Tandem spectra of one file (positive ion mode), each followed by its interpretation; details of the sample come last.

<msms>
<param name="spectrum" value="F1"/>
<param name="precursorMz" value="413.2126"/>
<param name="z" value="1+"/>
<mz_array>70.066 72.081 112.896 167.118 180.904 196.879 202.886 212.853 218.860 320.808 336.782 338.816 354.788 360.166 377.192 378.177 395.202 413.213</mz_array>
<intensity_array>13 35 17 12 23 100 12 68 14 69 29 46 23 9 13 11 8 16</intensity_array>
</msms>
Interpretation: The ion is C16H33N2O10+. This scan alone may not settle the call. Some main peaks are unassigned, so the spectrum may be mixed. Eluted at 14 s.

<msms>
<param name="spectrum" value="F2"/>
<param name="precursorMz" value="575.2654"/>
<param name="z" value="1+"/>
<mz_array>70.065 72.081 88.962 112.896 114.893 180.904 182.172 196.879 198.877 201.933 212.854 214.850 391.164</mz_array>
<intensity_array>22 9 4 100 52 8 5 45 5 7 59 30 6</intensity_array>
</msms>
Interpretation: Small ions: 72.081 C4H10N+, 70.065 C4H8N+. Commonly read as 70.065 (proline immonium), though other structures fit. No confident formula. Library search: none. Eluted at 14 s.

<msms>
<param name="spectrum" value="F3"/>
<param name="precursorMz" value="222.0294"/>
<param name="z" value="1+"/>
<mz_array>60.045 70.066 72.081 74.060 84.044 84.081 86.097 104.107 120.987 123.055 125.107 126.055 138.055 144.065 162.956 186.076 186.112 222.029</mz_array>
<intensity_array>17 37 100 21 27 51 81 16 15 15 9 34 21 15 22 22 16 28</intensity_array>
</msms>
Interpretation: Ion formula probably C5H14KNO4P+. Another ion of the same compound would help confirm this. Eluted at 18 s.
Peak formulas, by exact mass: 222.029 = C5H14KNO4P+ precursor | 162.956 = C2H5KO4P+ (loss of C3H9N) | 104.107 = C5H14NO+ | 86.097 = C5H12N+ | 84.081 = C5H10N+ | 84.044 = C4H6NO+ | 74.060 = C3H8NO+ | 72.081 = C4H10N+ | 70.066 = C4H8N+ | 60.045 = C2H6NO+

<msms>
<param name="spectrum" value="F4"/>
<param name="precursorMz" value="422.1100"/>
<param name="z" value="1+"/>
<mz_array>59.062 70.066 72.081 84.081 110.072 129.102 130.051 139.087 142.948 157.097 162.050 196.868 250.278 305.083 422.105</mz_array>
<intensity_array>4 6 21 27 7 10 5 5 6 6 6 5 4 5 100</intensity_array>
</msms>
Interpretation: Small ions: 157.097 C7H13N2O2+, 139.087 C7H11N2O+, 129.102 C6H13N2O+, 110.072 C5H8N3+, 84.081 C5H10N+, 72.081 C4H10N+, 70.066 C4H8N+. Commonly read as 110.072 (histidine immonium), 84.081 (lysine or pipecolate immonium), 70.066 (proline immonium), though other structures fit. No confident formula. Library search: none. Eluted at 19 s.

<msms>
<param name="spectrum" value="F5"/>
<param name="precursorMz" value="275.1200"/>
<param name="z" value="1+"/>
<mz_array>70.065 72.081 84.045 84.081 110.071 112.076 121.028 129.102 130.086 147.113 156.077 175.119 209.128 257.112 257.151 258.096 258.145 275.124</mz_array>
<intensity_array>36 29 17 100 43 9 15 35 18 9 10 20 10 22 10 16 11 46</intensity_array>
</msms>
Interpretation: Small ions: 147.113 C6H15N2O2+, 130.086 C6H12NO2+, 129.102 C6H13N2O+, 112.076 C6H10NO+, 84.081 C5H10N+, 84.045 C4H6NO+, 72.081 C4H10N+, 70.065 C4H8N+. Commonly read as 84.081 (lysine or pipecolate immonium), 84.045 (glutamate or glutamine fragment), 70.065 (proline immonium), though other structures fit. No confident formula. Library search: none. Eluted at 19 s.

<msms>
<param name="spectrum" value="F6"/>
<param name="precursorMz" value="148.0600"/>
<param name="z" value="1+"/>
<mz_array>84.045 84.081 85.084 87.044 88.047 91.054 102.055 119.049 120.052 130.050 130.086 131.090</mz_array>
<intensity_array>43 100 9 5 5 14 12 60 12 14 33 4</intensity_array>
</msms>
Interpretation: The ion is C5H10NO4+. This scan alone may not settle the call. Eluted at 20 s.

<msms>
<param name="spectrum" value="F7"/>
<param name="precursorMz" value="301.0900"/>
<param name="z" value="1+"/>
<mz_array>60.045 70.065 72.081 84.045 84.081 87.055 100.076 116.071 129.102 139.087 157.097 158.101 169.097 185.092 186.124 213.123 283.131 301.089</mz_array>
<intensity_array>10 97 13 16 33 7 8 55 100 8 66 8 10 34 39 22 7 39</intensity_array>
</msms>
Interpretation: Small ions: 169.097 C8H13N2O2+, 139.087 C7H11N2O+, 116.071 C5H10NO2+, 100.076 C5H10NO+, 87.055 C3H7N2O+, 84.081 C5H10N+, 84.045 C4H6NO+, 72.081 C4H10N+, 70.065 C4H8N+, 60.045 C2H6NO+. Commonly read as 84.081 (lysine or pipecolate immonium), 84.045 (glutamate or glutamine fragment), 70.065 (proline immonium), though other structures fit. No confident formula. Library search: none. Eluted at 20 s.

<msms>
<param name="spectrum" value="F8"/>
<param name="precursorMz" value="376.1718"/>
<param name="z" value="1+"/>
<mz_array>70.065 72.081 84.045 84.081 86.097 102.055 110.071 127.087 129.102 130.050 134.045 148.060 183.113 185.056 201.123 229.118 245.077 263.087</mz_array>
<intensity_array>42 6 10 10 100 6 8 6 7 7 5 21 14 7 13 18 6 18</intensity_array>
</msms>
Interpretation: Tentatively Ile-Asp-Glu, CCC(C)C(N)C(=O)NC(CC(=O)O)C(=O)NC(CCC(=O)O)C(=O)O or a related isomer (C15H25N3O8, [M+H]+). Class: Polypeptides. Eluted at 27 s.
Ranked candidates for C15H25N3O8 [M+H]+: Ile-Asp-Glu, CCC(C)C(N)C(=O)NC(CC(=O)O)C(=O)NC(CCC(=O)O)C(=O)O, p=38% | Leu-Asp-Glu, CC(C)CC(N)C(=O)NC(CC(=O)O)C(=O)NC(CCC(=O)O)C(=O)O, p=5% | other, p=57%
Peak formulas, by exact mass: 263.087 = C9H15N2O7+ | 245.077 = C9H13N2O6+ | 229.118 = C10H17N2O4+ | 201.123 = C9H17N2O3+ | 185.056 = C7H9N2O4+ | 183.113 = C9H15N2O2+ | 148.060 = C5H10NO4+ | 134.045 = C4H8NO4+ | 130.050 = C5H8NO3+ | 129.102 = C6H13N2O+ | 127.087 = C6H11N2O+ | 110.071 = C5H8N3+ | 102.055 = C4H8NO2+ | 86.097 = C5H12N+ | 84.081 = C5H10N+ | 84.045 = C4H6NO+ | 72.081 = C4H10N+ | 70.065 = C4H8N+

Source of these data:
Source: Homo sapiens
Acquired on: Q Exactive
Sample metadata: time: waking; material: saliva; extract: 80% methanol
Data set: SEED - Saliva Dataset
